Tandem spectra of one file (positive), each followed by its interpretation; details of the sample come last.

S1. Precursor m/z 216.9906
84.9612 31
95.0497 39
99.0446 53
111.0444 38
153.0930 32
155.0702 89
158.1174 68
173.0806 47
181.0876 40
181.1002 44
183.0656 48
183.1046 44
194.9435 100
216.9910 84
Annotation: No annotation. Retention 1.2 min.

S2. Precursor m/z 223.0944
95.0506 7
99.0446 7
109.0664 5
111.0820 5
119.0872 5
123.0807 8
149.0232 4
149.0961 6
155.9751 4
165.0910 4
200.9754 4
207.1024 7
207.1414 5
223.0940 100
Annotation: Ion formula probably C10H16NaO4+. A better scan would help confirm this. Retention 1.4 min.

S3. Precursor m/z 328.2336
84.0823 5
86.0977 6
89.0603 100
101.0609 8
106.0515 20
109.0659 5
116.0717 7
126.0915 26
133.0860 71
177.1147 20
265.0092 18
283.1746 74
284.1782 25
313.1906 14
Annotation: Fragments with one fitting formula: 126.0915 C7H12NO+, 89.0603 C4H9O2+. Possible markers: 89.0603 (polyethylene glycol unit). Retention 1.2 min.

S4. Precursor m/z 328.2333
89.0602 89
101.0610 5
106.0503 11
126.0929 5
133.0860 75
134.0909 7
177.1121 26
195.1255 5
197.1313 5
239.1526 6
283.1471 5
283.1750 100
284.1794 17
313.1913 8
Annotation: [M+NH4]+ of C14H30O7; best candidate, uncertain: CCOCCOCCOCCOCCOCCOCCO. (p = 0.61). Retention 1.3 min.
Annotated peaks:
- 283.1750 C12H27O7+ (C2H7N lost)
- 177.1121 C8H17O4+
- 133.0860 C6H13O3+
- 89.0602 C4H9O2+
Candidates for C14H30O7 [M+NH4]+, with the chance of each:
- CCOCCOCCOCCOCCOCCOCCO: 0.61
- none of these: 0.39

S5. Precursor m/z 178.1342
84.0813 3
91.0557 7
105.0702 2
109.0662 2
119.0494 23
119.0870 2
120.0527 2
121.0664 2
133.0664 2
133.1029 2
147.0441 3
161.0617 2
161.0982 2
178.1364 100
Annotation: Fragments with one fitting formula: 105.0702 C8H9+, 84.0813 C5H10N+. Retention 1.4 min.

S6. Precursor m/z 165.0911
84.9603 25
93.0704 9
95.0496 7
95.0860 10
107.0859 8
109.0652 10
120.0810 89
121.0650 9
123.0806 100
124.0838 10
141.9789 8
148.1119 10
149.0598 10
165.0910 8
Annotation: Losses from the precursor: C2H2O to 123.0806. Fragments with one fitting formula: 123.0806 C8H11O+, 121.0650 C8H9O+, 120.0810 C8H10N+, 109.0652 C7H9O+, 107.0859 C8H11+, 95.0860 C7H11+, 95.0496 C6H7O+, 93.0704 C7H9+. Possible markers: 120.0810 (phenylalanine immonium). Retention 1.2 min.

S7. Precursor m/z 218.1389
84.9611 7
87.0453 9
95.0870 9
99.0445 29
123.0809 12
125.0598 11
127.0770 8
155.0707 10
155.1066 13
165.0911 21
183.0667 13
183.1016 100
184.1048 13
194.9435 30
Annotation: Ion formula probably C10H20NO4+. Another ion of the same compound would help confirm this. (p = 0.70). Retention 1.3 min.
Annotated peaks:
- 183.1016 C10H15O3+ (H2O + NH3 lost)
- 165.0911 C10H13O2+ (2 H2O + NH3 lost)
- 155.1066 C9H15O2+ (CH5NO2 lost)
- 155.0707 C8H11O3+ (C2H9NO lost)
- 125.0598 C7H9O2+ (C3H11NO2 lost)
- 123.0809 C8H11O+ (C2H9NO3 lost)
- 99.0445 C5H7O2+

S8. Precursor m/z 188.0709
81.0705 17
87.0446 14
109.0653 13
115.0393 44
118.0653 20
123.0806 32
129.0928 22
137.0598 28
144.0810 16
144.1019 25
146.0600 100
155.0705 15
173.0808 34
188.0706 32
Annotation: The ion is C11H10NO2+. Retention 1.5 min.

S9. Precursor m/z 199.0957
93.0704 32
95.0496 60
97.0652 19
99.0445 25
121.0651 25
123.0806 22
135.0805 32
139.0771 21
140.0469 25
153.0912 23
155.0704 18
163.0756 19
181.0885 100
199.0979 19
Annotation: C10H15O4+; most likely C10H14O4 as [M+H]+. No structure assigned. (p = 0.94). Retention 1.2 min.
Annotated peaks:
- 199.0979 C10H15O4+ precursor
- 163.0756 C10H11O2+ (2 H2O lost)
- 155.0704 C8H11O3+ (C2H4O lost)
- 153.0912 C9H13O2+ (CH2O2 lost)
- 140.0469 C7H8O3+•
- 135.0805 C9H11O+ (CH2O2 + H2O lost)
- 123.0806 C8H11O+ (C2H4O3 lost)
- 121.0651 C8H9O+ (C2H6O3 lost)
- 99.0445 C5H7O2+
- 97.0652 C6H9O+
- 95.0496 C6H7O+
- 93.0704 C7H9+

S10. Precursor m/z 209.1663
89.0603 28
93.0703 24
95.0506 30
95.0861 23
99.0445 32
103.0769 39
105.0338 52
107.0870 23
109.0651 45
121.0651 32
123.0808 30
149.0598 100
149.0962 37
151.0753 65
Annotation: Fragments with one fitting formula: 149.0962 C10H13O+, 123.0808 C8H11O+, 121.0651 C8H9O+, 109.0651 C7H9O+, 95.0861 C7H11+, 93.0703 C7H9+. Retention 1.3 min.

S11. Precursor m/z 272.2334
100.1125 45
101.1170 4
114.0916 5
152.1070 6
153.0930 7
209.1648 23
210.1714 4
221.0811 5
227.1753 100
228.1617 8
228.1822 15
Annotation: Losses from the precursor: C2H7N to 227.1753. Fragments with one fitting formula: 114.0916 C6H12NO+, 100.1125 C6H14N+. Ranked ion formulas (unconfirmed): C14H30N3O2+ (score 0.29, explains 45%). Retention 1.3 min.

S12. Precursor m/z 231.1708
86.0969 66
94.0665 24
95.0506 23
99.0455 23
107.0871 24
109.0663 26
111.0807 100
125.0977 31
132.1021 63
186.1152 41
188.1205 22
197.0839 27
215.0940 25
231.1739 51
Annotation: The ion is C11H23N2O3+. A better scan would help confirm this. Retention 1.3 min.

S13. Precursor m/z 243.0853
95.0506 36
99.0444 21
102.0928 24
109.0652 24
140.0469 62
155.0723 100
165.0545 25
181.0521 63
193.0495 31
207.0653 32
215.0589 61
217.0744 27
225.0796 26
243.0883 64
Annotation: Losses from the precursor: 2 H2O to 207.0653. Fragments with one fitting formula: 109.0652 C7H9O+, 99.0444 C5H7O2+. Retention 1.2 min.

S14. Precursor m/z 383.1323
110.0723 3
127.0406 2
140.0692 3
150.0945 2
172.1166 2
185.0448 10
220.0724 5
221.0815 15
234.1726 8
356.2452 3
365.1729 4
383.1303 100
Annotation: Ion formula probably C16H24NaO9+. A better scan would help confirm this. Retention 1.4 min.

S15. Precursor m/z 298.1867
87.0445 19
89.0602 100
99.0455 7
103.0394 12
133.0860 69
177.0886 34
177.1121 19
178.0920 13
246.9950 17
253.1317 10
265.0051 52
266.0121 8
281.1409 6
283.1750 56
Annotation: C12H28NO7+; most likely C12H24O7 as [M+NH4]+. No structure assigned. (p = 0.79). Retention 1.2 min.
Annotated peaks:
- 177.1121 C8H17O4+
- 133.0860 C6H13O3+
- 103.0394 C4H7O3+
- 89.0602 C4H9O2+
- 87.0445 C4H7O2+

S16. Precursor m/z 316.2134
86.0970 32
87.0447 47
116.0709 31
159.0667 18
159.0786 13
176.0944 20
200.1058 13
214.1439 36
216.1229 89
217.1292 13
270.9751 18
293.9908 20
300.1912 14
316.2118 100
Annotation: Fragments with one fitting formula: 159.0667 C8H7N4+, 116.0709 C5H10NO2+, 87.0447 C4H7O2+, 86.0970 C5H12N+. Possible markers: 86.0970 (leucine or isoleucine immonium). Retention 1.4 min.

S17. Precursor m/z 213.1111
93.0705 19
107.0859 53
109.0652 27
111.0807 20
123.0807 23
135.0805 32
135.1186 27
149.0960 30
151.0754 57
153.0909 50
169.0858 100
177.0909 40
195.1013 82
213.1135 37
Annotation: C11H17O4+; most likely C11H16O4 as [M+H]+. No structure assigned. A better scan would help confirm this. (p = 0.76). Retention 1.5 min.
Annotated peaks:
- 213.1135 C11H17O4+ precursor
- 195.1013 C11H15O3+ (H2O lost)
- 177.0909 C11H13O2+ (2 H2O lost)
- 169.0858 C9H13O3+ (C2H4O lost)
- 153.0909 C9H13O2+ (C2H4O2 lost)
- 151.0754 C9H11O2+ (C2H6O2 lost)
- 149.0960 C10H13O+ (CH2O2 + H2O lost)
- 135.0805 C9H11O+ (C2H6O3 lost)
- 123.0807 C8H11O+ (C3H6O3 lost)
- 111.0807 C7H11O+
- 109.0652 C7H9O+
- 107.0859 C8H11+
- 93.0705 C7H9+
Candidates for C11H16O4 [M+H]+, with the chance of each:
- Piterrione D, CC(=O)CCC1=C(CC(C)O)C(=O)OC1: 0.10
- 6,7-dihydroxy-2-propyl-2,4-octadien-4-olide, CCCC1=CC(=CC(O)C(C)O)OC1=O: 0.03
- none of these: 0.87

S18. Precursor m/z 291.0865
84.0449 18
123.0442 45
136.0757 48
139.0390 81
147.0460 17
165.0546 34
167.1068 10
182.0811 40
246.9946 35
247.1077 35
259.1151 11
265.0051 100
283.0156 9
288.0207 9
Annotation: [M+H]+ of C15H14O6, probably epicatechin, Oc1cc(O)c2c(c1)OC(c1ccc(O)c(O)c1)C(O)C2. Some main peaks are unassigned, so the spectrum may be mixed. Retention 1.3 min.

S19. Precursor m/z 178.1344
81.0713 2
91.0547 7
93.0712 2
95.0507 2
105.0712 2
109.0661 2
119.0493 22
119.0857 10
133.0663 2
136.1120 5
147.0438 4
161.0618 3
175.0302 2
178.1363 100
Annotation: Fragments with one fitting formula: 136.1120 C9H14N+, 119.0857 C9H11+, 91.0547 C7H7+. Possible markers: 91.0547 (benzyl or tropylium). Retention 1.2 min.

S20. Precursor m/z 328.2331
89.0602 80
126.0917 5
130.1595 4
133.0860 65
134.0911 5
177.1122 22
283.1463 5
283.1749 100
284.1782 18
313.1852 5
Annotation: [M+NH4]+ of C14H30O7; best candidate, uncertain: CCOCCOCCOCCOCCOCCOCCO. (p = 0.61). Retention 1.4 min.
Annotated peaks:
- 283.1749 C12H27O7+ (C2H7N lost)
- 177.1122 C8H17O4+
- 133.0860 C6H13O3+
- 89.0602 C4H9O2+
Candidates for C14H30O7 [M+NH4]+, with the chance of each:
- CCOCCOCCOCCOCCOCCOCCO: 0.61
- none of these: 0.39

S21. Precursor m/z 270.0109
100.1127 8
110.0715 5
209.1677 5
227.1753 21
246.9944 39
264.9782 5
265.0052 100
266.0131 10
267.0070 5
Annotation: Not annotated. Retention 1.3 min.

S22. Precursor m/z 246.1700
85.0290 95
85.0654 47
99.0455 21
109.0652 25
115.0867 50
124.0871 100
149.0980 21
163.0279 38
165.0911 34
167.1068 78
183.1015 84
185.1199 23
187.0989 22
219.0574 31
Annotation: Fragments with one fitting formula: 124.0871 C6H10N3+, 85.0654 C5H9O+, 85.0290 C4H5O2+. Retention 1.4 min.

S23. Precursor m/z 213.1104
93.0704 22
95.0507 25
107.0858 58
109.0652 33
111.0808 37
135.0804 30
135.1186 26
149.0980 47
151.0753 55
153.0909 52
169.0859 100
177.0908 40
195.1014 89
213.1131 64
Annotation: Fragments with one fitting formula: 135.0804 C9H11O+. Retention 1.4 min.

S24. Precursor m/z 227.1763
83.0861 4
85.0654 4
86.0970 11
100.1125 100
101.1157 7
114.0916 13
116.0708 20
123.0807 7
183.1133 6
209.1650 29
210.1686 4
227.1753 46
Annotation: C12H23N2O2+; most likely C12H22N2O2 as [M+H]+. No structure assigned. (p = 0.80). Retention 1.2 min.
Annotated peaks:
- 227.1753 C12H23N2O2+ precursor
- 209.1650 C12H21N2O+ (H2O lost)
- 183.1133 C9H15N2O2+ (C3H8 lost)
- 123.0807 C8H11O+
- 116.0708 C5H10NO2+
- 114.0916 C6H12NO+
- 100.1125 C6H14N+
- 86.0970 C5H12N+
- 85.0654 C5H9O+
- 83.0861 C6H11+
Candidates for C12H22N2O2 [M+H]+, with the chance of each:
- 1,8-diazacyclotetradecane-2,7-dione, O=C1CCCCC(=O)NCCCCCCN1: 0.36
- none of these: 0.64

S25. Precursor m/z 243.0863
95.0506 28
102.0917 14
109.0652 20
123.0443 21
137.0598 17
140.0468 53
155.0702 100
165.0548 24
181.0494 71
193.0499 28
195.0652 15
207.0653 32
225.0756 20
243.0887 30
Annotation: [M+H]+ of C11H14O6; best candidate, uncertain: 2,3-dihydroxy-1-(4-hydroxy-3,5-dimethoxyphenyl)propan-1-one, COc1cc(C(=O)C(O)CO)cc(OC)c1O. (p = 0.59). Retention 1.3 min.
Annotated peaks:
- 243.0887 C11H15O6+ precursor
- 225.0756 C11H13O5+ (H2O lost)
- 207.0653 C11H11O4+ (2 H2O lost)
- 195.0652 C10H11O4+ (CH4O2 lost)
- 193.0499 C10H9O4+ (CH6O2 lost)
- 181.0494 C9H9O4+ (C2H6O2 lost)
- 165.0548 C9H9O3+ (C2H6O3 lost)
- 155.0702 C8H11O3+ (C3H4O3 lost)
- 140.0468 C7H8O3+•
- 137.0598 C8H9O2+
- 123.0443 C7H7O2+
- 109.0652 C7H9O+
Candidates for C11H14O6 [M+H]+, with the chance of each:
- 2,3-dihydroxy-1-(4-hydroxy-3,5-dimethoxyphenyl)propan-1-one, COc1cc(C(=O)C(O)CO)cc(OC)c1O: 0.59
- methyl 2-hydroxy-2-(4-hydroxy-3,5-dimethoxyphenyl)acetate, COC(=O)C(O)c1cc(OC)c(O)c(OC)c1: 0.03
- none of these: 0.38

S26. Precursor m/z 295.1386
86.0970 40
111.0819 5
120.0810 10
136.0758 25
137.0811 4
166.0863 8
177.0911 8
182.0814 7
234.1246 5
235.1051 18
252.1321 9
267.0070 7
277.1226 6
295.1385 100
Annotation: Losses from the precursor: HNCO to 252.1321. Fragments with one fitting formula: 136.0758 C8H10NO+, 120.0810 C8H10N+, 86.0970 C5H12N+. Possible markers: 136.0758 (tyrosine immonium), 120.0810 (phenylalanine immonium), 86.0970 (leucine or isoleucine immonium). Retention 1.3 min.

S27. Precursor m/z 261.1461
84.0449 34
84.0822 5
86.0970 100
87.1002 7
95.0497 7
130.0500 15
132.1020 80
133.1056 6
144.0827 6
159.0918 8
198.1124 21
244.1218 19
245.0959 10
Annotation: Fragments with one fitting formula: 132.1020 C6H14NO2+, 130.0500 C5H8NO3+, 95.0497 C6H7O+, 86.0970 C5H12N+, 84.0449 C4H6NO+. Possible markers: 86.0970 (leucine or isoleucine immonium), 84.0449 (glutamate or glutamine fragment). Retention 1.3 min.

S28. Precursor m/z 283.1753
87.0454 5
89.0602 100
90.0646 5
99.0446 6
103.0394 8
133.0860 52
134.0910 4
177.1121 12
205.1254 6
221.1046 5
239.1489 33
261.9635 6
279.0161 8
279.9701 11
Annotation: [M+H]+ of C12H26O7, probably Hexaethylene glycol, OCCOCCOCCOCCOCCOCCO. Likely class: Organooxygen compounds. (p = 0.84). Retention 1.3 min.
Annotated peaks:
- 239.1489 C10H23O6+ (C2H4O lost)
- 177.1121 C8H17O4+
- 133.0860 C6H13O3+
- 103.0394 C4H7O3+
- 99.0446 C5H7O2+
- 89.0602 C4H9O2+
Candidates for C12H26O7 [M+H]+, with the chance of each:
- Hexaethylene glycol, OCCOCCOCCOCCOCCOCCO: 0.84
- none of these: 0.16

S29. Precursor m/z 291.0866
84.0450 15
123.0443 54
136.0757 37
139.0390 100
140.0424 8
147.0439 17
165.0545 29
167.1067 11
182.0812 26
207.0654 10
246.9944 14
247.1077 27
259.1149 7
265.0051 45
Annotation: [M+H]+ of C15H14O6; best candidate, uncertain: epicatechin, Oc1cc(O)c2c(c1)OC(c1ccc(O)c(O)c1)C(O)C2. (p = 0.60). Retention 1.4 min.
Annotated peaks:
- 207.0654 C11H11O4+ (C4H4O2 lost)
- 165.0545 C9H9O3+
- 147.0439 C9H7O2+
- 139.0390 C7H7O3+
- 123.0443 C7H7O2+
Candidates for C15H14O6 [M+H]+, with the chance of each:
- epicatechin, Oc1cc(O)c2c(c1)OC(c1ccc(O)c(O)c1)C(O)C2: 0.60
- Oc1cc(O)c(CC2OC2c2ccc(O)c(O)c2)c(O)c1: 0.03
- 2-(2,3-dihydroxyphenyl)-3,4-dihydro-2H-chromene-3,5,7-triol, Oc1cc(O)c2c(c1)OC(c1cccc(O)c1O)C(O)C2: 0.03
- none of these: 0.34

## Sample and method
Organism or sample type: Homo sapiens
Acquired on: Q Exactive
Study design: Skin and clothing surfaces of volunteers were swabbed to map the chemicals found on the body and belongings. Samples from head, hands, face, pants and shoes were collected from several volunteers and analyzed by untargeted MS/MS.
Preparation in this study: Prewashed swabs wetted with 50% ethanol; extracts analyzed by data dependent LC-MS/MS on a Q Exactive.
Material: skin and surface swab
Extract: 50% ethanol swab
Study: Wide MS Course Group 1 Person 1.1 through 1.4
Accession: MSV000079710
